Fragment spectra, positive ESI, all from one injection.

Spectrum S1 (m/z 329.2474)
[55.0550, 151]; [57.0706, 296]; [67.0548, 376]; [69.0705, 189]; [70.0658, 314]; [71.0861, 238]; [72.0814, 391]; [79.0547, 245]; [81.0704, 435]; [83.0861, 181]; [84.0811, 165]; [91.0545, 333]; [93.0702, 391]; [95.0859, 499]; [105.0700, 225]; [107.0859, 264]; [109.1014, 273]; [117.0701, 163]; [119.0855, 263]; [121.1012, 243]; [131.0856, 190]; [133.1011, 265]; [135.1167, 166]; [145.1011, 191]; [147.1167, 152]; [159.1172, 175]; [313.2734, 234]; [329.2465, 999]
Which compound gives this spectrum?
By mass alone: 159.1172 C12H15+, 147.1167 C11H15+, 145.1011 C11H13+, 135.1167 C10H15+, 133.1011 C10H13+, 131.0856 C10H11+, 119.0855 C9H11+, 117.0701 C9H9+, 109.1014 C8H13+, 107.0859 C8H11+, 105.0700 C8H9+, 95.0859 C7H11+, 93.0702 C7H9+, 91.0545 C7H7+, 84.0811 C5H10N+, 83.0861 C6H11+, 81.0704 C6H9+, 79.0547 C6H7+, 72.0814 C4H10N+, 71.0861 C5H11+, 70.0658 C4H8N+, 69.0705 C5H9+, 67.0548 C5H7+, 57.0706 C4H9+, 55.0550 C4H7+. Often a marker: 91.0545 (benzyl or tropylium), 84.0811 (lysine or pipecolate immonium), 70.0658 (proline immonium); isomers are possible. Formula: undetermined. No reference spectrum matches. Retention time: 74 s.

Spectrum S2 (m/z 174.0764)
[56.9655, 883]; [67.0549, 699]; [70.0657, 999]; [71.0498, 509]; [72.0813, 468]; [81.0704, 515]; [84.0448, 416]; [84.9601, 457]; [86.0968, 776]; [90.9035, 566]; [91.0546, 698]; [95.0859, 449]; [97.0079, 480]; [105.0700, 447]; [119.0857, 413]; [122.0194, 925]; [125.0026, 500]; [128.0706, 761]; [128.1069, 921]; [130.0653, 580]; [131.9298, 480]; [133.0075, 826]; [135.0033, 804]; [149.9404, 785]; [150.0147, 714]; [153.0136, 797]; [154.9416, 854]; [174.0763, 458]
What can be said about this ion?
Tentative composition C7H12NO4+. A better scan would help confirm this. Much of the strong signal is not assigned to this ion. Retention time: 75 s.

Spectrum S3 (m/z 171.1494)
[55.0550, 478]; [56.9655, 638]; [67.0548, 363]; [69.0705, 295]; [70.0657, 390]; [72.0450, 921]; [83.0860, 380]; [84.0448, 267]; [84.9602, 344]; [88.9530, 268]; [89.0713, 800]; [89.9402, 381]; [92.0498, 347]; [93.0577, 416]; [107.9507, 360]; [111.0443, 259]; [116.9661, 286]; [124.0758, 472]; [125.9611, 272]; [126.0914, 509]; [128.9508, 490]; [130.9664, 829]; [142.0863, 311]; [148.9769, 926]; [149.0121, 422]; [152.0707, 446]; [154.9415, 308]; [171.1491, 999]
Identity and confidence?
Tentative composition C9H19N2O+. A better scan would help confirm this. Retention time: 75 s.

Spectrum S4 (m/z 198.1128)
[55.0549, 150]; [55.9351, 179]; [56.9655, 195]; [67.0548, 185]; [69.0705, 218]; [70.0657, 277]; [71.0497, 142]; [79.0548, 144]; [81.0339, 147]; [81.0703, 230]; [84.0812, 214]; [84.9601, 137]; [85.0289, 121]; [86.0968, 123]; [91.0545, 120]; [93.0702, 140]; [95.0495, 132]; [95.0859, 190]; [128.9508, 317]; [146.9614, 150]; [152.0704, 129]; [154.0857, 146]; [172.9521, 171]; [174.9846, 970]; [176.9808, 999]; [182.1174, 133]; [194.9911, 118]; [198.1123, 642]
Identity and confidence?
The ion is C10H16NO3+. Retention time: 75 s.

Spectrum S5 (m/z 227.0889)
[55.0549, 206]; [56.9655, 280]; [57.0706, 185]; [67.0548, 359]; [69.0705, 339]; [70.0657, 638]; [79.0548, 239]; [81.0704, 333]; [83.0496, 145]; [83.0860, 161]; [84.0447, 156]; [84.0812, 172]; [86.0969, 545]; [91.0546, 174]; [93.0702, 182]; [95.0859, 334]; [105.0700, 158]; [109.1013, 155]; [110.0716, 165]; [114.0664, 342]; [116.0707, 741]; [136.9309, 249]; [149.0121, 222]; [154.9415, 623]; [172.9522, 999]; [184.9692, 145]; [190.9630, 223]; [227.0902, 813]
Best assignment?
By mass alone: 116.0707 C5H10NO2+, 114.0664 C4H8N3O+, 110.0716 C5H8N3+, 95.0859 C7H11+, 91.0546 C7H7+, 84.0812 C5H10N+, 84.0447 C4H6NO+, 83.0860 C6H11+, 83.0496 C5H7O+, 81.0704 C6H9+, 70.0657 C4H8N+, 69.0705 C5H9+, 67.0548 C5H7+, 57.0706 C4H9+, 55.0549 C4H7+. Often a marker: 110.0716 (histidine immonium), 91.0546 (benzyl or tropylium), 84.0812 (lysine or pipecolate immonium); isomers are possible. Formula: undetermined. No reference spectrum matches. Retention time: 76 s.

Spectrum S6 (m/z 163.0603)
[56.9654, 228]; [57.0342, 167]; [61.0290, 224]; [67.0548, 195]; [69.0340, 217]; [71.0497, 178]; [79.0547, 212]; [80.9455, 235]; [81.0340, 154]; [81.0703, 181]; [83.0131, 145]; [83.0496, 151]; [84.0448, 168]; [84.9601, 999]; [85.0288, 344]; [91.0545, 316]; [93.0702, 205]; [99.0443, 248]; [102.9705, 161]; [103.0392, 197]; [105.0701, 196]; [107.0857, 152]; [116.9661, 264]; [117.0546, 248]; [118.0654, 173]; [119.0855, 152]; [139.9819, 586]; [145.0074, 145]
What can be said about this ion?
Tentative composition C6H11O5+. Much of the strong signal is not assigned to this ion. Retention time: 76 s.

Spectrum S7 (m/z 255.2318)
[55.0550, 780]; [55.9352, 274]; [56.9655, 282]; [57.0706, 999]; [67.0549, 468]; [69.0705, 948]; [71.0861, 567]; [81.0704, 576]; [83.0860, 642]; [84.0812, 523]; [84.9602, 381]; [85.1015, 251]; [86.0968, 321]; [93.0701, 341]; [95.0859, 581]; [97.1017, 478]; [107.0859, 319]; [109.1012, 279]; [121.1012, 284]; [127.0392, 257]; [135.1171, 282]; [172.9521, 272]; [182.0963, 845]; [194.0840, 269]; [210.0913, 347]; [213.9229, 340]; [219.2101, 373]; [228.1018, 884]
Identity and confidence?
By mass alone: 109.1012 C8H13+, 97.1017 C7H13+, 95.0859 C7H11+, 85.1015 C6H13+, 83.0860 C6H11+, 81.0704 C6H9+, 71.0861 C5H11+, 69.0705 C5H9+, 67.0549 C5H7+, 57.0706 C4H9+, 55.0550 C4H7+. Formula: undetermined. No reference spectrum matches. Retention time: 77 s.

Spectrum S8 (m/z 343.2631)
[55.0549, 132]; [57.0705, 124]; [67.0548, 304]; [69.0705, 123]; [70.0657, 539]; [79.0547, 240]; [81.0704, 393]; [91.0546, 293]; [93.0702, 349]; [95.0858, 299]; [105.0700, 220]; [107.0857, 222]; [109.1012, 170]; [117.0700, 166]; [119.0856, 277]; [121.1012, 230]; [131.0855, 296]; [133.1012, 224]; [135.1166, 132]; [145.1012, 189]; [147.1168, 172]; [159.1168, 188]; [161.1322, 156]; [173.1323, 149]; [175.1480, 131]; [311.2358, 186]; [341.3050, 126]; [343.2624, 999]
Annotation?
By mass alone: 173.1323 C13H17+, 161.1322 C12H17+, 159.1168 C12H15+, 147.1168 C11H15+, 145.1012 C11H13+, 135.1166 C10H15+, 133.1012 C10H13+, 131.0855 C10H11+, 119.0856 C9H11+, 117.0700 C9H9+, 109.1012 C8H13+, 107.0857 C8H11+, 105.0700 C8H9+, 95.0858 C7H11+, 93.0702 C7H9+, 91.0546 C7H7+, 81.0704 C6H9+, 79.0547 C6H7+, 70.0657 C4H8N+, 69.0705 C5H9+, 67.0548 C5H7+, 57.0705 C4H9+, 55.0549 C4H7+. Often a marker: 91.0546 (benzyl or tropylium), 70.0657 (proline immonium); isomers are possible. Formula: undetermined. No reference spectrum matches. Retention time: 77 s.

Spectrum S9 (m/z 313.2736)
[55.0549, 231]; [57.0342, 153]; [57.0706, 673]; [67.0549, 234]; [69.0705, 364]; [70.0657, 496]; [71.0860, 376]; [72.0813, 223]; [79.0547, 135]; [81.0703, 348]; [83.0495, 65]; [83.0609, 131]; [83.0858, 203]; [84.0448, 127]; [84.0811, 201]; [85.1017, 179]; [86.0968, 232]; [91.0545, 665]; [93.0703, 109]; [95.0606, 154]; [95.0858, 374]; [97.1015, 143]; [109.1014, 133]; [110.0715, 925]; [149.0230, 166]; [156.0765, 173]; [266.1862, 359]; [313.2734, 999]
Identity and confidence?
By mass alone: 110.0715 C5H8N3+, 109.1014 C8H13+, 97.1015 C7H13+, 95.0858 C7H11+, 95.0606 C5H7N2+, 93.0703 C7H9+, 91.0545 C7H7+, 86.0968 C5H12N+, 85.1017 C6H13+, 84.0811 C5H10N+, 84.0448 C4H6NO+, 83.0858 C6H11+, 83.0609 C4H7N2+, 83.0495 C5H7O+, 81.0703 C6H9+, 79.0547 C6H7+, 72.0813 C4H10N+, 71.0860 C5H11+, 70.0657 C4H8N+, 69.0705 C5H9+, 67.0549 C5H7+, 57.0706 C4H9+, 57.0342 C3H5O+, 55.0549 C4H7+. Often a marker: 110.0715 (histidine immonium), 91.0545 (benzyl or tropylium), 86.0968 (leucine or isoleucine immonium); isomers are possible. Formula: undetermined. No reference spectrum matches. Retention time: 77 s.

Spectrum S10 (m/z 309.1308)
[55.0549, 93] "C4H7+"; [67.0548, 211] "C5H7+"; [69.0705, 125] "C5H9+"; [70.0657, 114] "C4H8N+"; [71.0862, 97] "C5H11+"; [76.0221, 225]; [79.0548, 121] "C6H7+"; [81.0339, 87] "C5H5O+"; [81.0704, 247] "C6H9+"; [84.0448, 440] "C4H6NO+"; [84.0813, 131] "C5H10N+"; [86.0969, 89] "C5H12N+"; [93.0702, 125] "C7H9+"; [95.0493, 81] "C6H7O+"; [95.0859, 166] "C7H11+"; [105.0702, 95] "C8H9+"; [107.0856, 97] "C8H11+"; [109.1015, 95] "C8H13+"; [110.0714, 299] "C5H8N3+"; [120.0807, 83] "C8H10N+"; [130.0498, 221] "C5H8NO3+"; [137.0457, 417] "C5H5N4O+"; [162.0218, 87]; [179.0482, 133]; [219.1491, 81] "C11H17N5+•"; [264.1700, 220]; [277.2167, 150]; [309.1300, 999] "precursor"
Which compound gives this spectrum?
Tentative composition C12H17N6O4+. Another ion of the same compound would help confirm this. Retention time: 78 s.

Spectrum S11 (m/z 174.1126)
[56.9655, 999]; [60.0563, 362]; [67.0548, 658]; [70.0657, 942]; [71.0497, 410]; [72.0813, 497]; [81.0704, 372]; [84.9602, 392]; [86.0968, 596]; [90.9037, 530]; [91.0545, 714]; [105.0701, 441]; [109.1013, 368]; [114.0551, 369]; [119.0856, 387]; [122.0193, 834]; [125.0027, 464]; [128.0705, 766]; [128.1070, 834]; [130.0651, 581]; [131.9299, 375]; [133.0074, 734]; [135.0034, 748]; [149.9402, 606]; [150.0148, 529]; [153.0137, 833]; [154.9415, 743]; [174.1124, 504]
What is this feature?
Likely formula C8H15NO3 ([M+H]+, ion C8H16NO3+). Retention time: 78 s.

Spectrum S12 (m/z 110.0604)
[53.0393, 34] "C4H5+ loss of C2H3NO"; [55.0186, 21] "C3H3O+ loss of C3H5N"; [55.0550, 78] "C4H7+ loss of C2HNO"; [56.9655, 44]; [65.0392, 42] "C5H5+ loss of CH3NO"; [67.0423, 20]; [67.0549, 94] "C5H7+ loss of HNCO"; [68.0501, 56] "C4H6N+ loss of C2H2O"; [75.0102, 37]; [80.0500, 28] "C5H6N+ loss of CH2O"; [81.0340, 63] "C5H5O+ loss of CH3N"; [81.0703, 32]; [82.0531, 33]; [82.0656, 142] "C5H8N+ loss of CO"; [83.0496, 72] "C5H7O+ loss of HCN"; [83.0608, 51]; [84.0155, 97]; [84.0813, 21]; [87.0045, 52]; [88.0046, 47]; [89.0022, 17]; [92.0498, 19] "C6H6N+ loss of H2O"; [93.0208, 50]; [93.0703, 16]; [95.0607, 14]; [97.0099, 35]; [108.0448, 19]; [110.0602, 999] "precursor"
Identity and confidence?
Tentative composition C6H8NO+. A better scan would help confirm this. Retention time: 79 s.

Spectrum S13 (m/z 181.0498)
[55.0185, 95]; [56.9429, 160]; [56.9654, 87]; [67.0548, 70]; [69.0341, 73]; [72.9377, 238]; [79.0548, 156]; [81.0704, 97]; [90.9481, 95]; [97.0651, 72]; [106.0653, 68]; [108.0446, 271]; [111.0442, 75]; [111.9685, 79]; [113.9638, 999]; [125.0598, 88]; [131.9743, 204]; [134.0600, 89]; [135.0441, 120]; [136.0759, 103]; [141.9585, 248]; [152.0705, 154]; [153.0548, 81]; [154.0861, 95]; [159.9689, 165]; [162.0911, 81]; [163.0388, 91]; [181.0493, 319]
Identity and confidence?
Losses from the precursor: CH2O2 to 135.0441. By mass alone: 153.0548 C8H9O3+, 125.0598 C7H9O2+, 111.0442 C6H7O2+, 108.0446 C6H6NO+, 79.0548 C6H7+, 69.0341 C4H5O+, 67.0548 C5H7+, 55.0185 C3H3O+. Formula: undetermined. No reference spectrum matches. Retention time: 81 s.

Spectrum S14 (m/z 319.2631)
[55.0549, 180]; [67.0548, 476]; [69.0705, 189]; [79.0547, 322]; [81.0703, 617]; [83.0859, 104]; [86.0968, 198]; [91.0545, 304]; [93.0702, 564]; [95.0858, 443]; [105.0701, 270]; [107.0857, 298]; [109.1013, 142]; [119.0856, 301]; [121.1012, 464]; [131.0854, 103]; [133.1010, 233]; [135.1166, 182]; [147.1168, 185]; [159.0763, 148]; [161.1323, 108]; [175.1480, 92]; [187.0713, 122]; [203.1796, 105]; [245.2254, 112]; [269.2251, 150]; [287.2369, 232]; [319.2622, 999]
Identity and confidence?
Losses from the precursor: CH4O to 287.2369. By mass alone: 161.1323 C12H17+, 147.1168 C11H15+, 135.1166 C10H15+, 133.1010 C10H13+, 131.0854 C10H11+, 119.0856 C9H11+, 109.1013 C8H13+, 107.0857 C8H11+, 105.0701 C8H9+, 95.0858 C7H11+, 93.0702 C7H9+, 91.0545 C7H7+, 86.0968 C5H12N+, 83.0859 C6H11+, 81.0703 C6H9+, 79.0547 C6H7+, 69.0705 C5H9+, 67.0548 C5H7+, 55.0549 C4H7+. Often a marker: 91.0545 (benzyl or tropylium), 86.0968 (leucine or isoleucine immonium); isomers are possible. Formula: undetermined. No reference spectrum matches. Retention time: 81 s.

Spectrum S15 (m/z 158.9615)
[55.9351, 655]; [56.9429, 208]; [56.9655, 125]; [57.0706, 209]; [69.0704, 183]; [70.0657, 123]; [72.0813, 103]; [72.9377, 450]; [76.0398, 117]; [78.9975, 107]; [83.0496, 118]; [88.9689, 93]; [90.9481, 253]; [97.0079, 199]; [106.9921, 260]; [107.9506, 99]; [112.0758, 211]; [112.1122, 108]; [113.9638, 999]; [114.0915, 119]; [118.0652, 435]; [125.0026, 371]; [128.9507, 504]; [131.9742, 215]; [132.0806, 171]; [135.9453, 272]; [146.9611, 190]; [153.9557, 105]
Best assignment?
Likely inorganic or metal-containing ion. Retention time: 81 s.

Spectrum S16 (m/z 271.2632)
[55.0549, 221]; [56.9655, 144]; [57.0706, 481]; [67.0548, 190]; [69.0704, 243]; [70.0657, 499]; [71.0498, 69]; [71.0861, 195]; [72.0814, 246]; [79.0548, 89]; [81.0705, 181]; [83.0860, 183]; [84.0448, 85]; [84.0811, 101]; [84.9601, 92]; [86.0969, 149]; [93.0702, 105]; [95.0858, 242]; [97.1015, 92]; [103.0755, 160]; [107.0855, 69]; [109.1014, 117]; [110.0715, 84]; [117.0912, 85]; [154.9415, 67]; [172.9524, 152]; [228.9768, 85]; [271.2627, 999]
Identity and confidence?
By mass alone: 117.0912 C6H13O2+, 103.0755 C5H11O2+, 97.1015 C7H13+, 83.0860 C6H11+, 71.0861 C5H11+, 71.0498 C4H7O+, 70.0657 C4H8N+, 69.0704 C5H9+, 67.0548 C5H7+, 57.0706 C4H9+, 55.0549 C4H7+. Often a marker: 70.0657 (proline immonium); isomers are possible. Formula: undetermined. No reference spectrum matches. Retention time: 81 s.

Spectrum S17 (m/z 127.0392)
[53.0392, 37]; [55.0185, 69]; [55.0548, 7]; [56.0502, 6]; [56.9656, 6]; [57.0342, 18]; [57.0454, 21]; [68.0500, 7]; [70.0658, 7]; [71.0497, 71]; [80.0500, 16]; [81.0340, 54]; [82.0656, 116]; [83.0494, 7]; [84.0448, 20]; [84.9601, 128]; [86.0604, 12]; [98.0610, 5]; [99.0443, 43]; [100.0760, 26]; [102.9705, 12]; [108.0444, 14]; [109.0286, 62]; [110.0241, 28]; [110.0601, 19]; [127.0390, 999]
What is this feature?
Tentative composition C6H7O3+. Retention time: 82 s.

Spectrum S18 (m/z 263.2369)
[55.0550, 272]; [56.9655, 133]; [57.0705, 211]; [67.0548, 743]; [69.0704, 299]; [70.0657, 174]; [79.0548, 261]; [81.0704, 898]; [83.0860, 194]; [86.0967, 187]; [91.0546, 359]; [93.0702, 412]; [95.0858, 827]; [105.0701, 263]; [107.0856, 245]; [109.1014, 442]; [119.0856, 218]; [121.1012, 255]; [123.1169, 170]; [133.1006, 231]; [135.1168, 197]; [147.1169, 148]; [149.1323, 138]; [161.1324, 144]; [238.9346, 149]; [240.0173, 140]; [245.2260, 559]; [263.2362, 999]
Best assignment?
By mass alone: 161.1324 C12H17+, 149.1323 C11H17+, 147.1169 C11H15+, 135.1168 C10H15+, 123.1169 C9H15+, 119.0856 C9H11+, 109.1014 C8H13+, 107.0856 C8H11+, 105.0701 C8H9+, 95.0858 C7H11+, 93.0702 C7H9+, 91.0546 C7H7+, 83.0860 C6H11+, 81.0704 C6H9+, 79.0548 C6H7+, 69.0704 C5H9+, 67.0548 C5H7+, 57.0705 C4H9+, 55.0550 C4H7+. Often a marker: 91.0546 (benzyl or tropylium); isomers are possible. Formula: undetermined. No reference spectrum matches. Retention time: 83 s.

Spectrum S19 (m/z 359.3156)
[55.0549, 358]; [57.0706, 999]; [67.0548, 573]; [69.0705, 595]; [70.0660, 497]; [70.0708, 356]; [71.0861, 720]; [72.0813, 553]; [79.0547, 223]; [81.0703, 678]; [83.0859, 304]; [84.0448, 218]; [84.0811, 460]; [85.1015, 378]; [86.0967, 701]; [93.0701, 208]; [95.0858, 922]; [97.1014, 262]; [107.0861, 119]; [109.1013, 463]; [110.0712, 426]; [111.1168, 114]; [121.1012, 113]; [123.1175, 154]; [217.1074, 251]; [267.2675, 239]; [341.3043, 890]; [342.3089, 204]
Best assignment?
By mass alone: 123.1175 C9H15+, 111.1168 C8H15+, 110.0712 C5H8N3+, 109.1013 C8H13+, 107.0861 C8H11+, 97.1014 C7H13+, 95.0858 C7H11+, 93.0701 C7H9+, 86.0967 C5H12N+, 85.1015 C6H13+, 84.0811 C5H10N+, 84.0448 C4H6NO+, 83.0859 C6H11+, 81.0703 C6H9+, 79.0547 C6H7+, 72.0813 C4H10N+, 71.0861 C5H11+, 70.0660 C4H8N+, 69.0705 C5H9+, 67.0548 C5H7+, 57.0706 C4H9+, 55.0549 C4H7+. Often a marker: 110.0712 (histidine immonium), 86.0967 (leucine or isoleucine immonium), 84.0811 (lysine or pipecolate immonium); isomers are possible. Formula: undetermined. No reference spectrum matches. Retention time: 83 s.

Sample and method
Organism: Mus musculus
Instrument: Q Exactive Plus
Study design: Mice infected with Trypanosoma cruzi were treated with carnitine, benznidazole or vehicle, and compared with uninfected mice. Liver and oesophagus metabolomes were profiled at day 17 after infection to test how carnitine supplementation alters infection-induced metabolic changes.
Treatment: uninfected, no treatment
Time: 17 days after infection
Health: healthy
Strain: C3H/HeJ
Method: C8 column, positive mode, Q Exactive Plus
Material: oesophagus
Study: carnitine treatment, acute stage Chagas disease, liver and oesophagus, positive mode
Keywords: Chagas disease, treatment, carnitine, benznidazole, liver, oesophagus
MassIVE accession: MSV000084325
